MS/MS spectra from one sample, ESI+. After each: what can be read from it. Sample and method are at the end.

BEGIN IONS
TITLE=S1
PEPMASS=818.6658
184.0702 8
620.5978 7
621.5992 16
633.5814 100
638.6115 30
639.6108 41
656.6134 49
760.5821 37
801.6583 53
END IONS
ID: C46H93NO8P+; most likely C46H92NO8P as [M+H]+. No structure assigned. Class: Glycerophospholipids. This scan alone may not settle the call. Estimated probability 0.86. tR 452 s.
Peak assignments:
760.5821 = C42H83NO8P+ loss of C4H10
656.6134 = C40H83NO3P+
633.5814 = C41H77O4+
621.5992 = C44H77O+
620.5978 = C40H78NO3+

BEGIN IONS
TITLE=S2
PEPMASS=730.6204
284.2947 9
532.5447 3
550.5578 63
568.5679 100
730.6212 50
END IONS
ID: Likely the lipid HexCer 36:0;O2 (C42H83NO8, [M+H]+). Estimated probability 0.81. tR 420 s.
Peak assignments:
730.6212 = C42H84NO8+ (precursor)
568.5679 = C36H74NO3+
550.5578 = C36H72NO2+
284.2947 = C18H38NO+

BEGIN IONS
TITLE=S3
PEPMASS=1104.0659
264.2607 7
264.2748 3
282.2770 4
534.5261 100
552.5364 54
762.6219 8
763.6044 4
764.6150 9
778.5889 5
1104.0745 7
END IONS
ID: Tentative composition C70H139N2O6+. Much of the strong signal is not assigned to this ion. tR 432 s.

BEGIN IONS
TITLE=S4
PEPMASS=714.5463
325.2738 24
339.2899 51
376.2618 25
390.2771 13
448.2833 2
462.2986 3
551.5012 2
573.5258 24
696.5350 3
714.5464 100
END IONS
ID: Tentative composition C40H77NO7P+. tR 417 s.
Peak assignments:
714.5464 = C40H77NO7P+ (precursor)
696.5350 = C40H75NO6P+ loss of H2O
573.5258 = C38H69O3+
462.2986 = C23H45NO6P+
339.2899 = C21H39O3+
325.2738 = C20H37O3+

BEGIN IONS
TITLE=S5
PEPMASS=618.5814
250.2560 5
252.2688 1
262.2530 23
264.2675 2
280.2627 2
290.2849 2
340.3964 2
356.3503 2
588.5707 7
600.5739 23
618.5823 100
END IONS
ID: A weak lead: Cer 40:3;O2, C40H75NO3, [M+H]+. Estimated probability 0.68. tR 440 s.
Peak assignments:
618.5823 = C40H76NO3+ (precursor)
600.5739 = C40H74NO2+ loss of H2O
588.5707 = C39H74NO2+ loss of CH2O
356.3503 = C22H46NO2+
290.2849 = C20H36N+
280.2627 = C18H34NO+
264.2675 = C18H34N+
262.2530 = C18H32N+

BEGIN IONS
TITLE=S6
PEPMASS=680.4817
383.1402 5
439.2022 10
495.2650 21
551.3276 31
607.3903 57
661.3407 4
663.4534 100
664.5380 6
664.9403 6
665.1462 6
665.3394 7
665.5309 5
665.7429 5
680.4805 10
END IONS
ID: Tentatively Tris(2,4-di-tert-butylphenyl)phosphate, CC(C)(C)c1ccc(OP(=O)(Oc2ccc(C(C)(C)C)cc2C(C)(C)C)Oc2ccc(C(C)(C)C)cc2C(C)(C)C)c(C(C)(C)C)c1 (C42H63O4P, [M+NH4]+). Estimated probability 0.60. tR 454 s.
Possible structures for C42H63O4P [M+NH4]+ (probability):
Tris(2,4-di-tert-butylphenyl)phosphate, CC(C)(C)c1ccc(OP(=O)(Oc2ccc(C(C)(C)C)cc2C(C)(C)C)Oc2ccc(C(C)(C)C)cc2C(C)(C)C)c(C(C)(C)C)c1 0.60
tris(3,5-ditert-butylphenyl) phosphate, CC(C)(C)c1cc(OP(=O)(Oc2cc(C(C)(C)C)cc(C(C)(C)C)c2)Oc2cc(C(C)(C)C)cc(C(C)(C)C)c2)cc(C(C)(C)C)c1 0.04
not listed 0.36
Peak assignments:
680.4805 = C42H67NO4P+ (precursor)
663.4534 = C42H64O4P+ loss of NH3
607.3903 = C38H56O4P+ loss of C4H11N
551.3276 = C34H48O4P+
495.2650 = C30H40O4P+
439.2022 = C26H32O4P+
383.1402 = C22H24O4P+

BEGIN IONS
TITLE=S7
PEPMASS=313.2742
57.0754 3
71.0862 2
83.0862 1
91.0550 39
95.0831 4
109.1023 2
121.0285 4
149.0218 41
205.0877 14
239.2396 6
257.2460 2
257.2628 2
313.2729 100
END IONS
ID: Tentative composition C19H37O3+. Possibly formed in the source. tR 450 s.

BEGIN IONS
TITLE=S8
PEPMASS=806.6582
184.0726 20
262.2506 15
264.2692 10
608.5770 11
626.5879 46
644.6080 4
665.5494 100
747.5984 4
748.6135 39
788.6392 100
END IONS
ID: C48H88NO8+; most likely C48H87NO8 as [M+H]+. No structure assigned. Estimated probability 0.88. tR 428 s.
Peak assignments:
788.6392 = C48H86NO7+ loss of H2O
626.5879 = C42H76NO2+
608.5770 = C42H74NO+
264.2692 = C18H34N+
184.0726 = C9H12O4+•

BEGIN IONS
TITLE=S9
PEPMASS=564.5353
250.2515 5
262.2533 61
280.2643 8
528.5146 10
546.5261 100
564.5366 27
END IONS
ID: A weak lead: Cer 36:2;O2, C36H69NO3, [M+H]+. Estimated probability 0.58. tR 420 s.
Peak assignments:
564.5366 = C36H70NO3+ (precursor)
546.5261 = C36H68NO2+ loss of H2O
528.5146 = C36H66NO+ loss of 2 H2O
280.2643 = C18H34NO+
262.2533 = C18H32N+
250.2515 = C17H32N+

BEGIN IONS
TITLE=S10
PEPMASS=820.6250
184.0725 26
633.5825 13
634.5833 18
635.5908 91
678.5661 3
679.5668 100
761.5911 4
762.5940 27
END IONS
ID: Likely the lipid PC O-40:6 (C48H86NO7P, [M+H]+). This scan alone may not settle the call. Estimated probability 0.72. tR 419 s.
Peak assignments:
762.5940 = C46H83O6P+•
679.5668 = C45H75O4+
633.5825 = C41H77O4+
184.0725 = C5H15NO4P+

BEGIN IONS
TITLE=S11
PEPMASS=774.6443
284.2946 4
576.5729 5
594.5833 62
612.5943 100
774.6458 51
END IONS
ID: Likely the lipid HexCer 38:0;O3 (C44H87NO9, [M+H]+). Estimated probability 0.74. tR 441 s.
Peak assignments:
774.6458 = C44H88NO9+ (precursor)
612.5943 = C38H78NO4+
594.5833 = C38H76NO3+
576.5729 = C38H74NO2+

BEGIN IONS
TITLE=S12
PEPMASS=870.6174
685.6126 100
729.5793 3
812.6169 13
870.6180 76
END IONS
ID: A weak lead: PS 42:3, C48H88NO10P, [M+H]+. Estimated probability 0.51. tR 429 s.
Peak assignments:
870.6180 = C48H89NO10P+ (precursor)
812.6169 = C46H87NO8P+ loss of C2H2O2
685.6126 = C45H81O4+

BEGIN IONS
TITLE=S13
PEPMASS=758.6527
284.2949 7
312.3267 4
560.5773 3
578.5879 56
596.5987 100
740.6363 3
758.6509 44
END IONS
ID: Likely the lipid HexCer 38:0;O2 (C44H87NO8, [M+H]+). Estimated probability 0.85. tR 451 s.
Peak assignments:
758.6509 = C44H88NO8+ (precursor)
596.5987 = C38H78NO3+
578.5879 = C38H76NO2+
284.2949 = C18H38NO+

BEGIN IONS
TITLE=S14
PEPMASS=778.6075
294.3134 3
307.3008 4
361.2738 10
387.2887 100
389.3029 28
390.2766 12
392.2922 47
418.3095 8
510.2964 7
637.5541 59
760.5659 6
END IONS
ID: Tentative composition C44H86NNaO6P+. Another ion of the same compound would help confirm this. Estimated probability 0.83. tR 444 s.
Peak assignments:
510.2964 = C25H46NNaO6P+
387.2887 = C25H39O3+
361.2738 = C23H37O3+
307.3008 = C21H39O+

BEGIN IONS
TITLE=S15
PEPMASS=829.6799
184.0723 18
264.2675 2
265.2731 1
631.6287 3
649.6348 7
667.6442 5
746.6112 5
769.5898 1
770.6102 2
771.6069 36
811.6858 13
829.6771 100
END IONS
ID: Tentative composition C47H94N2O7P+. tR 423 s.

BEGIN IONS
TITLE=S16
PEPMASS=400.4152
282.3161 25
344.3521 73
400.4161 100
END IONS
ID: C25H54NO2+; most likely C25H54NO2 as [M]+. No structure assigned. This scan alone may not settle the call. Estimated probability 0.79. tR 440 s.
Peak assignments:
400.4161 = C25H54NO2+ (precursor)
344.3521 = C21H46NO2+ loss of C4H8
282.3161 = C19H40N+

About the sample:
Organism or sample type: Mus musculus
Sample metadata: treatment: control diet; material: dorsal root ganglia; time: 16 weeks of age; strain: C57BL/6
Title: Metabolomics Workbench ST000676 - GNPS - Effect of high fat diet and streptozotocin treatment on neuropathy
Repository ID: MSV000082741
